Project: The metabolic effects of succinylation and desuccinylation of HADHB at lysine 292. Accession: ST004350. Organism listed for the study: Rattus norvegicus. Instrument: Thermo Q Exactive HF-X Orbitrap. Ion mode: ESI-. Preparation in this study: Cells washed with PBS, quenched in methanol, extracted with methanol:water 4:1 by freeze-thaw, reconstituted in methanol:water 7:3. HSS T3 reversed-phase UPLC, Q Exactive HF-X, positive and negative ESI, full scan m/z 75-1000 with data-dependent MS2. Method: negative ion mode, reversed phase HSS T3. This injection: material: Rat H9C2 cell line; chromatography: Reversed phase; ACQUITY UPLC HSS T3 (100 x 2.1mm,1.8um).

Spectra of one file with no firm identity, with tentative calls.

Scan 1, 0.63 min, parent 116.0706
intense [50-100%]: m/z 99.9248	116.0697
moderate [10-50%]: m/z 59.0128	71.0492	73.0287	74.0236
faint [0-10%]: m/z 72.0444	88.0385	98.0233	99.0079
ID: Ion formula C5H10NO2-; adduct and structure open.

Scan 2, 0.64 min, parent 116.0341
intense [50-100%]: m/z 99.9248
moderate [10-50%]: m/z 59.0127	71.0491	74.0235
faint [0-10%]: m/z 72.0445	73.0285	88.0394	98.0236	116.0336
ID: Likely formula C4H7NO3 ([M-H]-, ion C4H6NO3-). Some main peaks are unassigned, so the spectrum may be mixed.

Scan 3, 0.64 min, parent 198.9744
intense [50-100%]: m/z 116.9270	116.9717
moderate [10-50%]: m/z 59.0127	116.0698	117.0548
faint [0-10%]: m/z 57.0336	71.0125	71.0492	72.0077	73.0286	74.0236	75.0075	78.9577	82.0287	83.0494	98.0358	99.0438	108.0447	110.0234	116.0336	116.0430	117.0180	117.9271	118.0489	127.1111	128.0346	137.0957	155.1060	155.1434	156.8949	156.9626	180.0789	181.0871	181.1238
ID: Formula: undetermined. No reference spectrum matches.

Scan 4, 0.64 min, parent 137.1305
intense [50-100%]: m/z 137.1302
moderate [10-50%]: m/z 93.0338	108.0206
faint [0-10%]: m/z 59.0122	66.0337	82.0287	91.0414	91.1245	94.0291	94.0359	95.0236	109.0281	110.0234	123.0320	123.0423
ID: Formula: undetermined. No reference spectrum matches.

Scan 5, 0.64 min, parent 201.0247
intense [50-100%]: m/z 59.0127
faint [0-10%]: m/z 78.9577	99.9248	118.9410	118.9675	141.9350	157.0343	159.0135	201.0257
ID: Formula candidates: C5H5N4O5- (53% of fragment height). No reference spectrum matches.

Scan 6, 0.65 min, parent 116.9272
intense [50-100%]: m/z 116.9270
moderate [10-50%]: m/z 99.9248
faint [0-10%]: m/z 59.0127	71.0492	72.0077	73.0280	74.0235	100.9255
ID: Formula: undetermined. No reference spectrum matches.

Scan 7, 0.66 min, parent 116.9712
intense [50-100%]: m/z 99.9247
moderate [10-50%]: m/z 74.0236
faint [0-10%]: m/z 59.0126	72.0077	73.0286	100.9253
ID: Formula: undetermined. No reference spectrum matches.

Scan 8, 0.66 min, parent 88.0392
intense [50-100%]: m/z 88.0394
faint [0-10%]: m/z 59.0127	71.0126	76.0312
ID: Likely formula C3H7NO2 ([M-H]-, ion C3H6NO2-). Estimated probability 0.83.
Fragment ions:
88.0394 C3H6NO2- (precursor)
71.0126 C3H3O2-
59.0127 C2H3O2-
